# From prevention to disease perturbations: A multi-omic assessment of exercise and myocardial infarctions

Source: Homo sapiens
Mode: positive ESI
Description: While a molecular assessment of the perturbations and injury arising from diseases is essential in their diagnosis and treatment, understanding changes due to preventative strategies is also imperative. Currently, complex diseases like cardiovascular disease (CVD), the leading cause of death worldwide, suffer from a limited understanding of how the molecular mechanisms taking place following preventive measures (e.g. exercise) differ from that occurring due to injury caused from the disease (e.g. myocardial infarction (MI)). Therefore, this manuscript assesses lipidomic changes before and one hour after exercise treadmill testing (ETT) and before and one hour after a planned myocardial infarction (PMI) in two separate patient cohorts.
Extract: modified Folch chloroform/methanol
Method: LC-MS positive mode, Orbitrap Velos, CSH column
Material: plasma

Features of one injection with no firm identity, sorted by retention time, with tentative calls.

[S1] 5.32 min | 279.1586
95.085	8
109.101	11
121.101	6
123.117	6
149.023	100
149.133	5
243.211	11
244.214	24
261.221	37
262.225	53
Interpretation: Ion C16H23O4+, likely [M+H]+ of C16H22O4; structure open.

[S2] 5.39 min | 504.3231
217.099	11	C10H18O3P+
319.109	6	C17H20O4P+
353.187	3
375.171	100	C21H28O4P+
431.234	76	C25H36O4P+ loss of C4H11N
447.169	9
448.172	4
487.296	21	C29H44O4P+ loss of NH3
Interpretation: Ion formula probably C29H47NO4P+. Estimated probability 0.59.
Chance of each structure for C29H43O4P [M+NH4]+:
- CC(C)(C)c1cc2c(c(C(C)(C)C)c1)OP(=O)(O)Oc1c(cc(C(C)(C)C)cc1C(C)(C)C)C2: 47%
- something else: 53%

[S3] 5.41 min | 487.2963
319.109	20	C17H20O4P+
375.172	100	C21H28O4P+
431.234	15	C25H36O4P+ loss of C4H8
Interpretation: [M+H]+ of C29H43O4P; best candidate, uncertain: CC(C)(C)c1cc2c(c(C(C)(C)C)c1)OP(=O)(O)Oc1c(cc(C(C)(C)C)cc1C(C)(C)C)C2. Likely class: Organic phosphoric acids and derivatives. Estimated probability 0.54.
Chance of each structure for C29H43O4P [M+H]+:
- CC(C)(C)c1cc2c(c(C(C)(C)C)c1)OP(=O)(O)Oc1c(cc(C(C)(C)C)cc1C(C)(C)C)C2: 54%
- CC(C)(C)c1ccc2c(C(C)(C)C)c1Cc1c(C(C)(C)C)ccc(c1C(C)(C)C)OP(=O)(O)O2: 4%
- COP1(=O)Oc2c(cc(C(C)(C)C)cc2C(C)(C)C)-c2cc(C(C)(C)C)cc(C(C)(C)C)c2O1: 4%
- CC(C)(C)c1cc2c(c(C(C)(C)C)c1)Cc1c(cc(C(C)(C)C)cc1C(C)(C)C)OP(=O)(O)O2: 4%
- something else: 34%

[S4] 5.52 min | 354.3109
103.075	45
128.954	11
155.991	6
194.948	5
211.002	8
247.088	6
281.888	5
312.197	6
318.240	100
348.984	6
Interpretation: Likely siloxane background ion. This scan alone may not settle the call. Estimated probability 0.93.

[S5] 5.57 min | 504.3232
319.109	5	C17H20O4P+
375.172	100	C21H28O4P+
431.234	72	C25H36O4P+ loss of C4H11N
487.297	21	C29H44O4P+ loss of NH3
Interpretation: Ion formula probably C29H47NO4P+. Estimated probability 0.59.
Chance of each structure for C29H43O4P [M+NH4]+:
- CC(C)(C)c1cc2c(c(C(C)(C)C)c1)OP(=O)(O)Oc1c(cc(C(C)(C)C)cc1C(C)(C)C)C2: 47%
- something else: 53%

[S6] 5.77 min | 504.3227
319.109	5	C17H20O4P+
375.171	100	C21H28O4P+
431.234	73	C25H36O4P+ loss of C4H11N
487.296	22	C29H44O4P+ loss of NH3
Interpretation: Ion formula probably C29H47NO4P+. Estimated probability 0.59.
Chance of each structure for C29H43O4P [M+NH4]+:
- CC(C)(C)c1cc2c(c(C(C)(C)C)c1)OP(=O)(O)Oc1c(cc(C(C)(C)C)cc1C(C)(C)C)C2: 47%
- something else: 53%

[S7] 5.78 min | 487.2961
319.109	20	C17H20O4P+
375.172	100	C21H28O4P+
431.234	15	C25H36O4P+ loss of C4H8
Interpretation: [M+H]+ of C29H43O4P; best candidate, uncertain: CC(C)(C)c1cc2c(c(C(C)(C)C)c1)OP(=O)(O)Oc1c(cc(C(C)(C)C)cc1C(C)(C)C)C2. Estimated probability 0.54.
Chance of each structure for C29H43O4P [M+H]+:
- CC(C)(C)c1cc2c(c(C(C)(C)C)c1)OP(=O)(O)Oc1c(cc(C(C)(C)C)cc1C(C)(C)C)C2: 54%
- CC(C)(C)c1ccc2c(C(C)(C)C)c1Cc1c(C(C)(C)C)ccc(c1C(C)(C)C)OP(=O)(O)O2: 4%
- COP1(=O)Oc2c(cc(C(C)(C)C)cc2C(C)(C)C)-c2cc(C(C)(C)C)cc(C(C)(C)C)c2O1: 4%
- CC(C)(C)c1cc2c(c(C(C)(C)C)c1)Cc1c(cc(C(C)(C)C)cc1C(C)(C)C)OP(=O)(O)O2: 4%
- something else: 34%

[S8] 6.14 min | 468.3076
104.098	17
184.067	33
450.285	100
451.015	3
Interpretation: Ion formula probably C22H47NO7P+. Some main peaks are unassigned, so the spectrum may be mixed.

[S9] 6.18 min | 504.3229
100.127	2
128.953	3
174.128	3
319.110	3
375.171	100	C21H28O4P+
385.187	3
431.234	71	C25H36O4P+ loss of C4H11N
445.224	2
487.295	19	C29H44O4P+ loss of NH3
Interpretation: Ion formula probably C29H47NO4P+. Estimated probability 0.59.
Chance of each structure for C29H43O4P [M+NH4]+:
- CC(C)(C)c1cc2c(c(C(C)(C)C)c1)OP(=O)(O)Oc1c(cc(C(C)(C)C)cc1C(C)(C)C)C2: 47%
- something else: 53%

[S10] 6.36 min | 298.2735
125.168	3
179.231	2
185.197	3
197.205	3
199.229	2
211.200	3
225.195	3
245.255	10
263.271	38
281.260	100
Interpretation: Ion formula probably C18H36NO2+. This scan alone may not settle the call. Some main peaks are unassigned, so the spectrum may be mixed.

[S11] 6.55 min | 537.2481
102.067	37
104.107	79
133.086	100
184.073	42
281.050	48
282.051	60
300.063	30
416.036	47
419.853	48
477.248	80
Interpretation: By mass alone: 133.086 C6H13O3+, 104.107 C5H14NO+. Commonly read as 133.086 (polyethylene glycol unit), 104.107 (choline), though other structures fit.

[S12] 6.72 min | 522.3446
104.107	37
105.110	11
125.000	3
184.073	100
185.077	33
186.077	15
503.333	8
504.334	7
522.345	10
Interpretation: A weak lead: LPC 18:2, C26H50NO7P, [M+H]+. What was isolated is the M+2 isotope of that ion. Estimated probability 0.65.

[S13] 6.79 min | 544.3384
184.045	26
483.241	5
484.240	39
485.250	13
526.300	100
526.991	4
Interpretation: The ion is C28H51NO7P+. This scan alone may not settle the call.

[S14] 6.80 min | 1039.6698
104.107	55	C5H14NO+
125.000	3
184.073	100	C5H15NO4P+
185.077	2
258.110	3
337.274	3
502.330	18
503.333	2
520.340	82
521.342	11
Interpretation: Ion formula probably C52H101N2O14P2+. Likely class: Glycerophospholipids. Estimated probability 0.84.

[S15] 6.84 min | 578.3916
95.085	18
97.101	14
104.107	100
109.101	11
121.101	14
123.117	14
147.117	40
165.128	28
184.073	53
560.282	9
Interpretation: By mass alone: 165.128 C11H17O+, 147.117 C11H15+, 123.117 C9H15+, 121.101 C9H13+, 109.101 C8H13+, 104.107 C5H14NO+, 97.101 C7H13+, 95.085 C7H11+. Commonly read as 104.107 (choline), though other structures fit.
